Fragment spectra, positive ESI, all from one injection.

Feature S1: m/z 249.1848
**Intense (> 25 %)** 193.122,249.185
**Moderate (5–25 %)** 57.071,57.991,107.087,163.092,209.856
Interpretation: Mass differences fit C4H8 to 193.122. [M+H]+ of C16H24O2; best candidate, uncertain: 3',5'-Bis(tert-butyl)-4'-hydroxyacetophenone, CC(=O)c1cc(C(C)(C)C)c(O)c(C(C)(C)C)c1. (p = 0.51). Retention time: 6.3 min.
Ranked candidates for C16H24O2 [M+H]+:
3',5'-Bis(tert-butyl)-4'-hydroxyacetophenone, CC(=O)c1cc(C(C)(C)C)c(O)c(C(C)(C)C)c1 (0.51)
4-tert-butyl-3-methoxy-2-(3-methylbut-2-enyl)phenol, COc1c(C(C)(C)C)ccc(O)c1CC=C(C)C (0.19)
not listed (0.30)

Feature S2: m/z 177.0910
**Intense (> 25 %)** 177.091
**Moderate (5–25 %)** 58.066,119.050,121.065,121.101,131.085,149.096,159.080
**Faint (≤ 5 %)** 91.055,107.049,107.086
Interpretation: Mass differences fit H2O to 159.080, CO to 149.096, CH2O2 to 131.085. C11H13O2+; most likely C11H12O2 as [M+H]+. No structure assigned. (p = 0.72). Retention time: 6.5 min.

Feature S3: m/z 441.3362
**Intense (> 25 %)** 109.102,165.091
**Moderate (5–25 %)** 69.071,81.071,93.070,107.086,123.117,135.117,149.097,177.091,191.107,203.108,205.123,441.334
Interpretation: [M+H]+ of C29H44O3; a weak lead is 13'-hydroxy-alpha-tocotrienol, CC(=CCCC(C)=CCCC(C)=CCCC1(C)CCc2c(C)c(O)c(C)c(C)c2O1)CO or something close to it. Likely class: Prenol lipids. (p = 0.51). Retention time: 6.7 min.
Ranked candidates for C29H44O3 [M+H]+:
13'-hydroxy-alpha-tocotrienol, CC(=CCCC(C)=CCCC(C)=CCCC1(C)CCc2c(C)c(O)c(C)c(C)c2O1)CO (0.34)
Vatiquinone, CC(C)=CCCC(C)=CCCC(C)=CCCC(C)(O)CCC1=C(C)C(=O)C(C)=C(C)C1=O (0.06)
not listed (0.60)

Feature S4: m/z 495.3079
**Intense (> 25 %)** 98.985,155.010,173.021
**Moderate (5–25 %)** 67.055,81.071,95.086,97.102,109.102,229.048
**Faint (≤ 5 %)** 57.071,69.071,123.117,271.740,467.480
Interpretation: C24H48O8P+; most likely C24H47O8P as [M+H]+. No structure assigned. Likely class: Glycerophospholipids. (p = 0.99). Retention time: 6.8 min.

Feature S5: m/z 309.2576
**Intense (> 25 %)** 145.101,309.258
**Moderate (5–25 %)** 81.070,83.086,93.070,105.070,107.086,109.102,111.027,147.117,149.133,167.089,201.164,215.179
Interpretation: Tentative composition C23H33+. (p = 0.58). Retention time: 6.3 min.

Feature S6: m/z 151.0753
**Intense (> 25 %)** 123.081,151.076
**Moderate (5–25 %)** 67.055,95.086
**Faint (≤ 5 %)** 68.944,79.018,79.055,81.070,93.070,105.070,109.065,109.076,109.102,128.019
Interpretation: Mass differences fit CO to 123.081, CH2O2 to 105.070. C9H11O2+; most likely C9H10O2 as [M+H]+. No structure assigned. (p = 0.70). Retention time: 6.8 min.
Ranked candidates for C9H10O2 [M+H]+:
2-Ethyl-4-(2-furanyl)-2-propenal, CCC(C=O)=Cc1ccco1 (0.12)
2-methyl-3-(3-methylfuran-2-yl)prop-2-enal, CC(C=O)=Cc1occc1C (0.06)
not listed (0.82)

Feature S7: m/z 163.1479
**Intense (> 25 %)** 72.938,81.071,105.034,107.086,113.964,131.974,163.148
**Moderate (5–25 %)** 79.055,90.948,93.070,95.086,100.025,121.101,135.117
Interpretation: Mass differences fit C2H4 to 135.117, C3H6 to 121.101, C4H8 to 107.086, C5H8 to 95.086. Tentative composition C12H19+. Some main peaks are unassigned, so the spectrum may be mixed. Retention time: 6.6 min.

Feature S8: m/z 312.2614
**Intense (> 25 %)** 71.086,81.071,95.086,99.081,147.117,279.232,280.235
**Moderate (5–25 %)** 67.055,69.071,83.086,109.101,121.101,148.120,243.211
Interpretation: Mass differences fit CH4O to 280.235. Tentative composition C19H35O3+. What was isolated is the M+1 isotope of that ion. (p = 0.78). Retention time: 6.6 min.

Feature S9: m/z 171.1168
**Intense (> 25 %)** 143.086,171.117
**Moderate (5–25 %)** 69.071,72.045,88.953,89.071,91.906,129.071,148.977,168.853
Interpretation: Mass differences fit C2H4 to 143.086, C3H6 to 129.071. Composition C13H15+; not identified further. A better scan would help confirm this. Retention time: 6.8 min.

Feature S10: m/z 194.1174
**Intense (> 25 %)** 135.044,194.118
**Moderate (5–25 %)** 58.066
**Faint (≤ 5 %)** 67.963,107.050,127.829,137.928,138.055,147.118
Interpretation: Mass differences fit C3H9N to 135.044. [M]+ of C11H16NO2; best candidate, uncertain: (4-carboxyphenyl)methyl-trimethylazanium, C[N+](C)(C)Cc1ccc(C(=O)O)cc1. (p = 0.58). Retention time: 6.3 min.
Ranked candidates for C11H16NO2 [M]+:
(4-carboxyphenyl)methyl-trimethylazanium, C[N+](C)(C)Cc1ccc(C(=O)O)cc1 (0.58)
(3-carboxyphenyl)methyl-trimethylazanium, C[N+](C)(C)Cc1cccc(C(=O)O)c1 (0.06)
not listed (0.36)

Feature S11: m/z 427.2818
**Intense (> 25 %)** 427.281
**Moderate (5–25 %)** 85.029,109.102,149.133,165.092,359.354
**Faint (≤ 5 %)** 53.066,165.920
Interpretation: Tentative composition C25H40NaO4+. A better scan would help confirm this. (p = 0.69). Retention time: 6.8 min.

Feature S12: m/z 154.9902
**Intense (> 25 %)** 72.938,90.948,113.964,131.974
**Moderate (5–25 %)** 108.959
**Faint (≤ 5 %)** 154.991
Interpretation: Likely inorganic or metal-containing ion. (p = 0.80). Retention time: 6.8 min.

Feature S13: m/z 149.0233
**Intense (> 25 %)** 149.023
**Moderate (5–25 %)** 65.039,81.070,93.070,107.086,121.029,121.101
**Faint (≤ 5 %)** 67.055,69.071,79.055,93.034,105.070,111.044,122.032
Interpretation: Mass differences fit CO to 121.029. Composition C8H5O3+; not identified further. Retention time: 6.7 min.

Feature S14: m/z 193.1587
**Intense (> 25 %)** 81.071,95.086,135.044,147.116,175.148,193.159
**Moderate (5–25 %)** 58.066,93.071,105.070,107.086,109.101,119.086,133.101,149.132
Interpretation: Mass differences fit H2O to 175.148, C2H6O to 147.116. C13H21O+; most likely C13H20O as [M+H]+. No structure assigned. (p = 0.80). Retention time: 6.5 min.

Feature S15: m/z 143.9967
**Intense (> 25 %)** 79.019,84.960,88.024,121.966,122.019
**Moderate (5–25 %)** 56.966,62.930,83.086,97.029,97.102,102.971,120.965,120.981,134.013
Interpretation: Low-mass fragments fit 97.029 C5H5O2+, 79.019 C5H3O+. Retention time: 6.6 min.

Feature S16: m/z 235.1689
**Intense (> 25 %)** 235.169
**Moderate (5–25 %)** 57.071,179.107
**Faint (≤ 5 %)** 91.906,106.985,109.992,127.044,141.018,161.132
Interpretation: Mass differences fit C4H8 to 179.107. [M+H]+ of C15H22O2, probably 3,5-Ditert-butyl-4-hydroxybenzaldehyde, CC(C)(C)c1cc(C=O)cc(C(C)(C)C)c1O. (p = 0.86). Retention time: 6.3 min.
Ranked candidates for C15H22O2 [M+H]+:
3,5-Ditert-butyl-4-hydroxybenzaldehyde, CC(C)(C)c1cc(C=O)cc(C(C)(C)C)c1O (0.86)
3,5-Di-tert-butylsalicylaldehyde, CC(C)(C)c1cc(C=O)c(O)c(C(C)(C)C)c1 (0.06)
not listed (0.08)

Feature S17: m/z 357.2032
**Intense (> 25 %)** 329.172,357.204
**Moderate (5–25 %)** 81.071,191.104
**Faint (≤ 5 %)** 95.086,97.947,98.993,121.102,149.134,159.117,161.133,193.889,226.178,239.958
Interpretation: Mass differences fit C2H4 to 329.172. Tentative composition C20H30NaO4+. A better scan would help confirm this. (p = 0.79). Retention time: 6.2 min.

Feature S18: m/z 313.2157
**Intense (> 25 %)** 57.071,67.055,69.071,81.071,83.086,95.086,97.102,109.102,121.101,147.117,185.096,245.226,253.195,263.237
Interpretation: Mass differences fit C2H4O2 to 253.195. Tentative composition C21H29O2+. (p = 0.53). Retention time: 6.3 min.

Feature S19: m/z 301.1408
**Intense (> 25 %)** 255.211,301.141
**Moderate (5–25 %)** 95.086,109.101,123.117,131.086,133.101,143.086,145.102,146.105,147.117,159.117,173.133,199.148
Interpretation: C16H22NaO4+; most likely C16H22O4 as [M+Na]+. No structure assigned. (p = 0.73). Retention time: 6.7 min.
Ranked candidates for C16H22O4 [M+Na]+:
Dibutyl phthalate, CCCCOC(=O)c1ccccc1C(=O)OCCCC (0.22)
Diisobutyl phthalate, CC(C)COC(=O)c1ccccc1C(=O)OCC(C)C (0.08)
Dibutyl terephthalate, CCCCOC(=O)c1ccc(C(=O)OCCCC)cc1 (0.06)
not listed (0.64)

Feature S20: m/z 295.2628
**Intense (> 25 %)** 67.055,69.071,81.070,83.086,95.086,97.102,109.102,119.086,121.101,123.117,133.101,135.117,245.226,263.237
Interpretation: Mass differences fit CH4O to 263.237. A weak lead: FA 18:1;O methyl ester, C19H36O3, [M+H-H2O]+. (p = 0.66). Retention time: 6.3 min.

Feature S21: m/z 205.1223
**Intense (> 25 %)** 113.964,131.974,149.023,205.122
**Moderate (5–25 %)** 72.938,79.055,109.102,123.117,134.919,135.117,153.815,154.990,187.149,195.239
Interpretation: Likely inorganic or metal-containing ion. (p = 0.80). Retention time: 6.8 min.

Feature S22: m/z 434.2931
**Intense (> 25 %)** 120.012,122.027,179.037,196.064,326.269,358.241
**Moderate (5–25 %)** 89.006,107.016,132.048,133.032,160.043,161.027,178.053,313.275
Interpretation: [M+H]+ of C22H43NO5S; a weak lead is CCCCCCCCCCCCCCCC(=O)NC(CSCC(O)CO)C(=O)O or something close to it. Likely class: Carboxylic acids and derivatives. (p = 0.51). Retention time: 6.7 min.
Ranked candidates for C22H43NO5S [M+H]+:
CCCCCCCCCCCCCCCC(=O)NC(CSCC(O)CO)C(=O)O (0.51)
CCCCCCCCCCCCCCCC(=O)NC(CSC(CO)CO)C(=O)O (0.09)
not listed (0.40)

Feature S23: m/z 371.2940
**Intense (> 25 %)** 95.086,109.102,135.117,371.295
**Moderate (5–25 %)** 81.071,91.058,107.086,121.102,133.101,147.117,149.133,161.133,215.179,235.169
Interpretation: [M+H-2H2O]+ of C25H42O4; probably Methyl Deoxycholate, COC(=O)CCC(C)C1CCC2C3CCC4CC(O)CCC4(C)C3CC(O)C12C or a near isomer. Likely class: Steroids and steroid derivatives. (p = 0.84). Retention time: 6.7 min.
Ranked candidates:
Methyl Deoxycholate, COC(=O)CCC(C)C1CCC2C3CCC4CC(O)CCC4(C)C3CC(O)C12C as [M+H-2H2O]+ (0.24)
COC(=O)CCC(C)C1CCC2C3C(O)CC4CC(O)CCC4(C)C3CCC12C as [M+H-2H2O]+ (0.06)
COC(=O)CCC(C)C1CCC2C3CCC4C=CCCC4(C)C3CC(O)C12C as [M+H-H2O]+ (0.05)
COC(=O)CCC(C)C1CCC2C3CCC4CC(O)CCC4(C)C3C(O)CC12C as [M+H-2H2O]+ (0.05)
CC(CCC(=O)O)C1(C)CCC2C3C(O)CC4CC(O)CCC4(C)C3CCC21C as [M+H-2H2O]+ (0.03)
not listed (0.57)

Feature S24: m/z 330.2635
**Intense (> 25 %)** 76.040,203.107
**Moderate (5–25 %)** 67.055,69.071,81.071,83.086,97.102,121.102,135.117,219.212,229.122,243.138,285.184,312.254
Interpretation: Mass differences fit H2O to 312.254. [M+H]+ of C18H35NO4; probably 3-hydroxyhexadecanoyl glycine, CCCCCCCCCCCCCC(O)CC(=O)NCC(=O)O or a near isomer. Likely class: Carboxylic acids and derivatives. (p = 0.80). Retention time: 6.5 min.
Ranked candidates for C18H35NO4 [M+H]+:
3-hydroxyhexadecanoyl glycine, CCCCCCCCCCCCCC(O)CC(=O)NCC(=O)O (0.80)
not listed (0.20)

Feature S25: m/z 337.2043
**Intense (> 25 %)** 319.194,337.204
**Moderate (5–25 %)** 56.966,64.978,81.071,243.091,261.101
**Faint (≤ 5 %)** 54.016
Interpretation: Mass differences fit H2O to 319.194. Low-mass fragments fit 81.071 C6H9+. Candidate ion formulas, none certain: C19H30ClN2O+, score 0.19. Retention time: 6.5 min.

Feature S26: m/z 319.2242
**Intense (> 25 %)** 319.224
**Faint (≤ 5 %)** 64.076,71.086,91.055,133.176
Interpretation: Tentative composition C18H32NaO3+. (p = 0.52). Retention time: 6.7 min.

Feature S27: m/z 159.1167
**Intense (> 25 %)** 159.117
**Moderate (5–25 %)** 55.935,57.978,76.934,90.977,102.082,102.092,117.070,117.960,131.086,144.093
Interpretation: Mass differences fit C2H4 to 131.086, C3H6 to 117.070. Composition C12H15+; not identified further. A better scan would help confirm this. Retention time: 6.2 min.

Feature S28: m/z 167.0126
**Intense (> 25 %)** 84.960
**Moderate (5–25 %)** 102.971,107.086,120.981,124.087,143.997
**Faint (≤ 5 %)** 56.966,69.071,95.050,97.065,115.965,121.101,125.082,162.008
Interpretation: Likely inorganic or metal-containing ion. (p = 0.80). Retention time: 6.3 min.

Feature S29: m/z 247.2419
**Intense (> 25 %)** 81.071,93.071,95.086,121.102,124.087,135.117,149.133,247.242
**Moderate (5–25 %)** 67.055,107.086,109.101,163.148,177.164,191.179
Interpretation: Mass differences fit C4H8 to 191.179. Composition C18H31+; not identified further. (p = 1.00). Retention time: 6.8 min.

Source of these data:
Organism: Rattus norvegicus
Acquired on: Q Exactive
Sample metadata: treatment: prebiotic diet (GOS and polydextrose); time: time point 2; strain: Sprague Dawley; latitude and longitude as deposited: 42.06 N, 87.67 W; method: C18 reverse phase, positive mode, Q Exactive; material: feces; extract: methanol-water methanol-water (1:1)
Study: ONR Primary - Stool and Plasma
